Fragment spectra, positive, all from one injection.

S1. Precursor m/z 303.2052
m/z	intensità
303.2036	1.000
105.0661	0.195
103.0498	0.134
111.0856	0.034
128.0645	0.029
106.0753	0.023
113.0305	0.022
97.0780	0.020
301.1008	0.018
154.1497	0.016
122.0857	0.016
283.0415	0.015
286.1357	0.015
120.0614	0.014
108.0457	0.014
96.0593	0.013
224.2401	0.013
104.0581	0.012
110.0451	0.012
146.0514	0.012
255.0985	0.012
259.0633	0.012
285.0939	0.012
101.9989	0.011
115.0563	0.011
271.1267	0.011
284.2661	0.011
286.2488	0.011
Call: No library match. Ranked ion formulas (unconfirmed): C18H27N2O2+ (score 0.13, explains 34%). Retention time: 717 s.

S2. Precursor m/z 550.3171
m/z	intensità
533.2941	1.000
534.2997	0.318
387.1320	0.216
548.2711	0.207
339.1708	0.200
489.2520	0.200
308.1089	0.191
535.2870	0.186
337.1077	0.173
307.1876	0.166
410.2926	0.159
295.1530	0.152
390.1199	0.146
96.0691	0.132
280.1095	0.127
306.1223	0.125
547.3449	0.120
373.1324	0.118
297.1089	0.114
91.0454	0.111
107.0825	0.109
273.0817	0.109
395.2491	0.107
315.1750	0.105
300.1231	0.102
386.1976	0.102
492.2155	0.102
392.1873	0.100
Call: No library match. Formula: undetermined. Retention time: 725 s.

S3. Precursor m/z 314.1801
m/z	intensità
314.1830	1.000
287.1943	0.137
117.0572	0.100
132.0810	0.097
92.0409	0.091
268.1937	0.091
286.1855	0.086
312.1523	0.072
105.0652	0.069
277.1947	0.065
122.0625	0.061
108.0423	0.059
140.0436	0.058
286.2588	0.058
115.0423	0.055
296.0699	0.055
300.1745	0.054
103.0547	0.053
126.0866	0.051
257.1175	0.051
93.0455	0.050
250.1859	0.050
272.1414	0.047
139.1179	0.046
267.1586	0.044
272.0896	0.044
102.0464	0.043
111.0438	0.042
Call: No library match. Formula: undetermined. Mass differences fit CO to 286.1855. Retention time: 726 s.

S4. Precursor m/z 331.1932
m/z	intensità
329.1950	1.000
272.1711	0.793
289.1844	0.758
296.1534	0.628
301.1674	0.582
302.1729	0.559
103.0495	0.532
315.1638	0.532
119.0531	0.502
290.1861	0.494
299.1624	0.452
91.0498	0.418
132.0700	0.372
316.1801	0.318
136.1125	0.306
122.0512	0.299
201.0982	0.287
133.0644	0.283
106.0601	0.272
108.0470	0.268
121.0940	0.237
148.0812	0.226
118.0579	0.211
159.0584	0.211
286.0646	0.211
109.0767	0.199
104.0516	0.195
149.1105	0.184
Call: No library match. Formula: undetermined. Mass differences fit H2O + NH3 to 296.1534. Small ions: 136.1125 C9H14N+, 109.0767 C6H9N2+. Retention time: 728 s.

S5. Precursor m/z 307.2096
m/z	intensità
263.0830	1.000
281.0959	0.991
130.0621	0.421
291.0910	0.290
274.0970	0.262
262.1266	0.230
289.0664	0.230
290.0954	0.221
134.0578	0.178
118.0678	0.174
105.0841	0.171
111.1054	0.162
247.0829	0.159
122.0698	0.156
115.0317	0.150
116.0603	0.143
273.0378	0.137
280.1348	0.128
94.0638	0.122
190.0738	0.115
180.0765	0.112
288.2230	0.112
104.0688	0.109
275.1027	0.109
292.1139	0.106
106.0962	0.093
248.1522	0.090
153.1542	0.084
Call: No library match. Formula: undetermined. Small ions: 106.0962 C3H12N3O+, 104.0688 C4H10NO2+. Retention time: 729 s.

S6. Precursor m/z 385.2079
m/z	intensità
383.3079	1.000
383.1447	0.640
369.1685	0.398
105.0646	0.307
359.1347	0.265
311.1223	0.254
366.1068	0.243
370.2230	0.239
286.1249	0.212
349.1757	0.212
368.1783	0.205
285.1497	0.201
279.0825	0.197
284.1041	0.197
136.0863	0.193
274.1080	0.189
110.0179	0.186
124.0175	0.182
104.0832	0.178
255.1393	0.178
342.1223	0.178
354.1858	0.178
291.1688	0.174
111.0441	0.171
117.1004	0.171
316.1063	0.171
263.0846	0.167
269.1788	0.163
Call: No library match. Formula: undetermined. Mass differences fit NH3 to 368.1783. Small ions: 117.1004 C5H13N2O+, 104.0832 C3H10N3O+. Retention time: 729 s.

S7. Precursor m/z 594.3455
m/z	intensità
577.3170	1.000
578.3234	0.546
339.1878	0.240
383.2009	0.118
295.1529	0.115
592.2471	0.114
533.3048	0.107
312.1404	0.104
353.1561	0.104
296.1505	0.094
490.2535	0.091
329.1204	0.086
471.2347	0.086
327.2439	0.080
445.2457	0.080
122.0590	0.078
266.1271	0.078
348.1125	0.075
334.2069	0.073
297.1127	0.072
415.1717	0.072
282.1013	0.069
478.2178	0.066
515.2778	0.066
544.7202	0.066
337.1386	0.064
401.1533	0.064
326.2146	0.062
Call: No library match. Formula: undetermined. Mass differences fit NH3 to 577.3170. Retention time: 734 s.

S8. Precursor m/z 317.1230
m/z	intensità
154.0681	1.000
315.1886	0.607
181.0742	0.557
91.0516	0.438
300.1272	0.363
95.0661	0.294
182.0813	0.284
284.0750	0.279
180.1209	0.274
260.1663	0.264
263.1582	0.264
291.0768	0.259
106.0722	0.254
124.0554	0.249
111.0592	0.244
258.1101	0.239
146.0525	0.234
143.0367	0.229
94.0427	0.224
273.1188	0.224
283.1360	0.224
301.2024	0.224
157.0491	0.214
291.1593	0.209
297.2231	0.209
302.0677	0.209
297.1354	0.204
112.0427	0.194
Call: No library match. Formula: undetermined. Mass differences fit H2S to 283.1360. Retention time: 738 s.

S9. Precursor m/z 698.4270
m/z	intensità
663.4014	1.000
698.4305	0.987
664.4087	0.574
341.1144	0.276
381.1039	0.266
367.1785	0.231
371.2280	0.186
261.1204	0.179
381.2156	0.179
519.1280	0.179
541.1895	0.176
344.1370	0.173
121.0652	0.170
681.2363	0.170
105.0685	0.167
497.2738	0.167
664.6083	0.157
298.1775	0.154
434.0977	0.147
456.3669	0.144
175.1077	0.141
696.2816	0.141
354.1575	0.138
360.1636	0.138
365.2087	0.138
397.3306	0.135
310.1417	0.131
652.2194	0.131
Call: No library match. Ranked ion formulas (unconfirmed): C33H65NO12P+ (score 0.13, explains 74%). Retention time: 742 s.

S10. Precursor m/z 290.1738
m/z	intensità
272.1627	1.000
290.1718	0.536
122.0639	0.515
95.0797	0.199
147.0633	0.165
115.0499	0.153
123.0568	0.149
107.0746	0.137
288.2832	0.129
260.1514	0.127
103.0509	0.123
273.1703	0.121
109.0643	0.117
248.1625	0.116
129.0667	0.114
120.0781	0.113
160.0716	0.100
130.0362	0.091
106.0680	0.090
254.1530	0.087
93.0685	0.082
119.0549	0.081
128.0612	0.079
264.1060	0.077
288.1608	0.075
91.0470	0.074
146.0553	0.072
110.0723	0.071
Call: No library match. Formula: undetermined. Mass differences fit H2O to 272.1627, C2H2O to 248.1625. Retention time: 746 s.

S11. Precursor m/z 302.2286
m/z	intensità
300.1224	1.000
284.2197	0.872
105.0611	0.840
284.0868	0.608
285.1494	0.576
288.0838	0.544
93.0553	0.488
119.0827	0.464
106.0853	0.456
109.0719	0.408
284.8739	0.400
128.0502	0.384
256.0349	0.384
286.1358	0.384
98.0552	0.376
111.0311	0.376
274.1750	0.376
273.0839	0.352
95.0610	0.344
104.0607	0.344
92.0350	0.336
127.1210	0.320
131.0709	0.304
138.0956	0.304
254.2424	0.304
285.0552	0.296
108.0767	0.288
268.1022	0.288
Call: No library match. Formula: undetermined. Small ions: 127.1210 C7H15N2+, 106.0853 C4H12NO2+, 95.0610 C5H7N2+. Retention time: 760 s.

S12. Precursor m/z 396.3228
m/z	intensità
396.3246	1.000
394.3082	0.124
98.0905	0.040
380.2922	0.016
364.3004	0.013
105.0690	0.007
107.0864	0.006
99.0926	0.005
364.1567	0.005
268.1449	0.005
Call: C27H42NO+; most likely C27H41NO as [M+H]+. No structure assigned. Retention time: 765 s.

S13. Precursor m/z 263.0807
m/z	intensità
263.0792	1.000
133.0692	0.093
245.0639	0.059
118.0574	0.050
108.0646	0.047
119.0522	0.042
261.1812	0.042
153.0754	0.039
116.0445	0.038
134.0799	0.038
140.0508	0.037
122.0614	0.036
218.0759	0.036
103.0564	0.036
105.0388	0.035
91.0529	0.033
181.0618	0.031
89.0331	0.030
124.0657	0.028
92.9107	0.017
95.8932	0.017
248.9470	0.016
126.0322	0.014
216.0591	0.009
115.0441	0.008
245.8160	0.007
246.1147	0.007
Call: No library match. Formula: undetermined. Mass differences fit C2H8NO4P to 122.0614. Small ions: 134.0799 C5H12NO3+, 108.0646 C3H10NO3+. Retention time: 771 s.

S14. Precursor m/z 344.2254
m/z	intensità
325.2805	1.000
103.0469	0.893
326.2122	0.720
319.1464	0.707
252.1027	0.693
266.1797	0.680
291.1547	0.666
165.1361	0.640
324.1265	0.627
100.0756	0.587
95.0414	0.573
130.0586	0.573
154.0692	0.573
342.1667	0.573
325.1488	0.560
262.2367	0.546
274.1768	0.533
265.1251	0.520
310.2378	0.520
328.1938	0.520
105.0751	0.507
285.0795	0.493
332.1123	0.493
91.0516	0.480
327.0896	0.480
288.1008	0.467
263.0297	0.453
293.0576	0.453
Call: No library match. Formula: undetermined. Mass differences fit H2O to 326.2122, H2S to 310.2378, C6H6 to 266.1797. Retention time: 775 s.

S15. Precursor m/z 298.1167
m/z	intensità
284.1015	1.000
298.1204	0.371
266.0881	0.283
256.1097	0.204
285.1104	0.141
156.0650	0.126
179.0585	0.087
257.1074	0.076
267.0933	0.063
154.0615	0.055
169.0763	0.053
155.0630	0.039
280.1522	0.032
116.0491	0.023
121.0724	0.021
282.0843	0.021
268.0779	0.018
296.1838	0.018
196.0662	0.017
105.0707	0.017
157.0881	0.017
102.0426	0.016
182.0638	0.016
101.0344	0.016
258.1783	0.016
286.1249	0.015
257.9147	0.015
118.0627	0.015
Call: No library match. Ranked ion formulas (unconfirmed): C16H16N3O3+ (score 0.08, explains 76%). Mass differences fit CH4O to 266.0881. Retention time: 790 s.

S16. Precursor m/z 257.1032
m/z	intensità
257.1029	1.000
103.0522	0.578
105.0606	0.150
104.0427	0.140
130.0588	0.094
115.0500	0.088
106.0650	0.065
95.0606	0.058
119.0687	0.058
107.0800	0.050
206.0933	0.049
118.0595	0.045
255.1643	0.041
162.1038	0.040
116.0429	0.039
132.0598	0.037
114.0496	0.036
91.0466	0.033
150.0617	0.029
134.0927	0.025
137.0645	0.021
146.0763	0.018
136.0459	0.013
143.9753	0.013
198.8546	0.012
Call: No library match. Ranked ion formulas (unconfirmed): C13H13N4O2+ (score 0.33, explains 57%). Small ions: 119.0687 C5H11O3+, 95.0606 C5H7N2+. Retention time: 790 s.

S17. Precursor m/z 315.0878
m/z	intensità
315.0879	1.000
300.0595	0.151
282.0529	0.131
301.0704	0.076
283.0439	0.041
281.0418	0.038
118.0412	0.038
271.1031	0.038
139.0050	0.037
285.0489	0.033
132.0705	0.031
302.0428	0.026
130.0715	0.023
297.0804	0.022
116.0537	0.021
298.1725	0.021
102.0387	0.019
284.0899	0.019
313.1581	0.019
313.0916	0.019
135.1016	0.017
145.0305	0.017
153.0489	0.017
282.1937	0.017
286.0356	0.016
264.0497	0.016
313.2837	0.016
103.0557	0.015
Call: C17H15O6+; most likely C17H14O6 as [M+H]+. No structure assigned. Retention time: 811 s.

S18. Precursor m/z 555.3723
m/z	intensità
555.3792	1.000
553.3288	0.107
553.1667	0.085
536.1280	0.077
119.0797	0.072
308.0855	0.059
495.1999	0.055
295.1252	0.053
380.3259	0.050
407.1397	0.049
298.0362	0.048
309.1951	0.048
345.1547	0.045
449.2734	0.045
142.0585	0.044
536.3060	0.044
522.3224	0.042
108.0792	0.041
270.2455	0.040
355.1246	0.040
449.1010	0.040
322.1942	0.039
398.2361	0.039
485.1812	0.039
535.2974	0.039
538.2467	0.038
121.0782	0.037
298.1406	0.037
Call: Tentative composition C31H52N2NaO5+. This ion alone may not settle the call. Retention time: 818 s.

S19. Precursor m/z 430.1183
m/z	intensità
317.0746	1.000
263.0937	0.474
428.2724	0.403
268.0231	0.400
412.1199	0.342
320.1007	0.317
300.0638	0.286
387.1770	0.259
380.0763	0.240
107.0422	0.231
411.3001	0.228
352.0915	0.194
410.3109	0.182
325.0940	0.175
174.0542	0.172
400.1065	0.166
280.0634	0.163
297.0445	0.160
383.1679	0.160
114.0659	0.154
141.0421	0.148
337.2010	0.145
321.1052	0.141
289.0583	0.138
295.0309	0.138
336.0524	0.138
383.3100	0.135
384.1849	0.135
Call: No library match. Formula: undetermined. Mass differences fit CH2O to 400.1065. Retention time: 821 s.

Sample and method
Organism: Bacillus velezensis
MS platform: micrOTOF-Q II
Sample: insecticidal activity class: C; material: bacterial culture extract; extract: ethyl acetate; method: C18 reverse phase, ESI positive, micrOTOF-Q II; medium: A1 liquid medium
Data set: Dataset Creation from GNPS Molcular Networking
